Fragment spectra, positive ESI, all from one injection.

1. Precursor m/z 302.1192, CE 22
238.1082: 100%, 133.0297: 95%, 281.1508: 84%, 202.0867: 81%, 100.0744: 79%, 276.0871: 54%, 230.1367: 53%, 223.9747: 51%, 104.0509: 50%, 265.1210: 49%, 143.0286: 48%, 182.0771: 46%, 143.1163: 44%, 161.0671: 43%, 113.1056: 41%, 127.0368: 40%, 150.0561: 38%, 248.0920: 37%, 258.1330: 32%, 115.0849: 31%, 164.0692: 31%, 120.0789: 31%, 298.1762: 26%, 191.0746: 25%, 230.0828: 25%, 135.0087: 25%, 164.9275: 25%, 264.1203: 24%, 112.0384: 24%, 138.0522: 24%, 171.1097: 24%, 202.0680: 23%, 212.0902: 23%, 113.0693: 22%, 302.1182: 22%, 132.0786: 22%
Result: Composition C11H21NNaO7+; not identified further. Another ion of the same compound would help confirm this. RT 7.3 min.

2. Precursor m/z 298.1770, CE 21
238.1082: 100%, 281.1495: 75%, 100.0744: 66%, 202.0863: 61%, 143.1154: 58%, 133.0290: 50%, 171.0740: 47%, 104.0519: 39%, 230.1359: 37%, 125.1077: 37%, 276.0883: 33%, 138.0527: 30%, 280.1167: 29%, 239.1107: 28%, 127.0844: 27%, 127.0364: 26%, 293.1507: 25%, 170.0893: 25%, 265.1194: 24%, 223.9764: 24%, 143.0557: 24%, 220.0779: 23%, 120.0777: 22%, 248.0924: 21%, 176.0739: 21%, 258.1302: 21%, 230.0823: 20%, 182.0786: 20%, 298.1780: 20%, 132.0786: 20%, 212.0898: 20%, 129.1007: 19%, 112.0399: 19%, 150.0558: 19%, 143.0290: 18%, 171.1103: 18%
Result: Losses from the precursor: NH3 to 281.1495. Candidate ion formulas, none certain: C11H28N3O4S+ (score 0.25, explains 36%). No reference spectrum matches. RT 7.3 min.

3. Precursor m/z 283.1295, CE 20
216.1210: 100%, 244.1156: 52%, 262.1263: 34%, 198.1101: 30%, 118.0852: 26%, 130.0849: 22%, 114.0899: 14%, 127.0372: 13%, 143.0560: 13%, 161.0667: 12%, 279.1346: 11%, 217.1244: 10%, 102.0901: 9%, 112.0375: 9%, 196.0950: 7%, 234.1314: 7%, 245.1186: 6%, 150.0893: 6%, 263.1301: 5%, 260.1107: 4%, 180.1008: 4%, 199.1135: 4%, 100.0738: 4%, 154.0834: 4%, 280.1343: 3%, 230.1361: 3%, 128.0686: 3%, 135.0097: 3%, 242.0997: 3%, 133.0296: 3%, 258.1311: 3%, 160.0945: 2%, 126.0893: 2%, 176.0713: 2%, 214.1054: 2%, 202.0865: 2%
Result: Likely formula C10H22N2O5S ([M+H]+, ion C10H23N2O5S+). A better scan would help confirm this. RT 7.3 min.
Peak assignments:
102.0901 C5H12NO+
112.0375 C5H6NO2+
114.0899 C6H12NO+
118.0852 C5H12NO2+
127.0372 C6H7O3+
130.0849 C6H12NO2+
150.0893 C9H12NO+
196.0950 C10H14NO3+
198.1101 C10H16NO3+
216.1210 C10H18NO4+
234.1314 C10H20NO5+

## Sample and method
Sample origin: Homo sapiens
Acquired on: Agilent 6550 QTOF
Material: follicular fluid
Method: HILIC positive mode
Clinical group: unexplained infertility
Sample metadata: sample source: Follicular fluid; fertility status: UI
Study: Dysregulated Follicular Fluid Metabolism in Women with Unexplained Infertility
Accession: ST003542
